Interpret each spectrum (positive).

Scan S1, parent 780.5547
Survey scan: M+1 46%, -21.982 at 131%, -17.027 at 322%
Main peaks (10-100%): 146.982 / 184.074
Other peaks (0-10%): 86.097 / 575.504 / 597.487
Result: Probably PC 36:5, C44H78NO8P, as [M+H]+. (p = 0.82). Retention 9.6 min. Collision energy 27.5.
Annotated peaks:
- 86.097 C5H12N+
- 184.074 C5H15NO4P+
- 597.487 C32H70O7P+

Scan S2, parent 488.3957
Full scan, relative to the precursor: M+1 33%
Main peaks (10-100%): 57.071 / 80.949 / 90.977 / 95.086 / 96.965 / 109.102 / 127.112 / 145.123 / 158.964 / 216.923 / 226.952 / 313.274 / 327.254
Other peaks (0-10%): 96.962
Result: Tentative composition C27H54NO6+. Retention 9.6 min. Collision energy 27.5.
Annotated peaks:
- 57.071 C4H9+
- 95.086 C7H11+
- 109.102 C8H13+
- 127.112 C8H15O+
- 145.123 C8H17O2+
- 313.274 C19H37O3+
- 327.254 C19H35O4+

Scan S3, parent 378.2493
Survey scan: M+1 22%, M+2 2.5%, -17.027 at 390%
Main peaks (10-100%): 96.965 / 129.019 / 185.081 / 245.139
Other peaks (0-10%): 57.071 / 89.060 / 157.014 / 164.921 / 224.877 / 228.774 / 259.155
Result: Likely Tributyl citrate, CCCCOC(=O)CC(O)(CC(=O)OCCCC)C(=O)OCCCC (C18H32O7, [M+NH4]+). Likely class: Carboxylic acids and derivatives. (p = 0.73). Retention 9.6 min. Collision energy 27.5.
Annotated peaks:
- 57.071 C4H9+
- 129.019 C5H5O4+
- 157.014 C6H5O5+
- 185.081 C9H13O4+
- 245.139 C12H21O5+
- 259.155 C13H23O5+
Candidates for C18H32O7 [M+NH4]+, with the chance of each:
- Tributyl citrate, CCCCOC(=O)CC(O)(CC(=O)OCCCC)C(=O)OCCCC 73%
- tris(2-methylpropyl) 2-hydroxypropane-1,2,3-tricarboxylate, CC(C)COC(=O)CC(O)(CC(=O)OCC(C)C)C(=O)OCC(C)C 5%
- dibutyl 2-(1-butylperoxyethenyl)-2-hydroxybutanedioate, C=C(OOCCCC)C(O)(CC(=O)OCCCC)C(=O)OCCCC 3%
- not listed 19%

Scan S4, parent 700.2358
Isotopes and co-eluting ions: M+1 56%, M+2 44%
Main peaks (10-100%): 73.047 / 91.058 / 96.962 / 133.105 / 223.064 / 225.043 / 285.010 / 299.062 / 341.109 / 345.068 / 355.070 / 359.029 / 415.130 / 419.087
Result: Reads as siloxane background ion. (p = 0.95). Retention 9.6 min. Collision energy 27.5.

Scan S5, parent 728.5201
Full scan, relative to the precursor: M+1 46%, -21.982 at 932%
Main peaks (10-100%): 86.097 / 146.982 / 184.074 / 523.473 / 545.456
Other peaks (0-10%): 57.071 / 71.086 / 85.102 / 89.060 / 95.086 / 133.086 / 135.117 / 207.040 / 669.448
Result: Likely formula C38H76NO8P ([M+Na]+, ion C38H76NNaO8P+). Likely class: Glycerophospholipids. (p = 0.91). Retention 9.7 min. Collision energy 27.5.
Annotated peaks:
- 57.071 C4H9+
- 71.086 C5H11+
- 86.097 C5H12N+
- 95.086 C7H11+
- 135.117 C10H15+
- 146.982 C2H5NaO4P+
- 207.040 C5H13NaO5P+
- 545.456 C33H62NaO4+
- 669.448 C35H67NaO8P+

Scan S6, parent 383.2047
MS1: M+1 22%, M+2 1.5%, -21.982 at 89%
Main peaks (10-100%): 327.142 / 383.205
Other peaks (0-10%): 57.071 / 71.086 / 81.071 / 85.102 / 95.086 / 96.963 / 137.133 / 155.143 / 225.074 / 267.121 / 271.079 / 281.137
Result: Likely Tributyl citrate, CCCCOC(=O)CC(O)(CC(=O)OCCCC)C(=O)OCCCC (C18H32O7, [M+Na]+). Likely class: Carboxylic acids and derivatives. (p = 0.88). Retention 9.7 min. Collision energy 27.5.
Annotated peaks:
- 57.071 C4H9+
- 71.086 C5H11+
- 81.071 C6H9+
- 85.102 C6H13+
- 95.086 C7H11+
- 137.133 C10H17+
- 155.143 C10H19O+
- 225.074 C9H14NaO5+
- 267.121 C12H20NaO5+
- 271.079 C10H16NaO7+
- 281.137 C13H22NaO5+
- 327.142 C14H24NaO7+
- 383.205 precursor
Candidates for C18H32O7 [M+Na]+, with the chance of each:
- Tributyl citrate, CCCCOC(=O)CC(O)(CC(=O)OCCCC)C(=O)OCCCC 88%
- tris(2-methylpropyl) 2-hydroxypropane-1,2,3-tricarboxylate, CC(C)COC(=O)CC(O)(CC(=O)OCC(C)C)C(=O)OCC(C)C 6%
- not listed 6%

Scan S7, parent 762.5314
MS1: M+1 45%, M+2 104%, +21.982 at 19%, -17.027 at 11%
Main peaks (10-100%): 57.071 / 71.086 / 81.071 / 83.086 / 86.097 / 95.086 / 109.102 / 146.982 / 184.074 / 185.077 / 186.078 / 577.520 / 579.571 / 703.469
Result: Tentative composition C40H77NO10P+. Likely class: Glycerophospholipids. This scan alone may not settle the call. (p = 0.76). Retention 9.7 min. Collision energy 27.5.
Annotated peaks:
- 57.071 C4H9+
- 71.086 C5H11+
- 81.071 C6H9+
- 83.086 C6H11+
- 86.097 C5H12N+
- 95.086 C7H11+
- 109.102 C8H13+
- 184.074 C5H15NO4P+
- 577.520 C37H69O4+

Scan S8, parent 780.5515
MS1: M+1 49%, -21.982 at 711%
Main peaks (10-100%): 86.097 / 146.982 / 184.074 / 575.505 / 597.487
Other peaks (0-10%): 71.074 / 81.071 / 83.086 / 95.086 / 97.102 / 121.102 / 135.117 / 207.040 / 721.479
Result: Tentative composition C42H80NNaO8P+. Likely class: Glycerophospholipids. (p = 0.90). Retention 9.8 min. Collision energy 27.5.
Annotated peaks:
- 86.097 C5H12N+
- 146.982 C2H5NaO4P+
- 721.479 C39H71NaO8P+

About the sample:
Species: Homo sapiens
Mass spectrometer: Thermo Q Exactive Orbitrap
Material: adipose tissue
Clinical group: healthy
Extract: acetonitrile phase (polar lipids)
This injection: sample source: Gluteal WAT; extraction phase: ACN; chromatography: Reversed phase; Thermo Accucore C18 (150 x 2.1mm,2.6um)
Data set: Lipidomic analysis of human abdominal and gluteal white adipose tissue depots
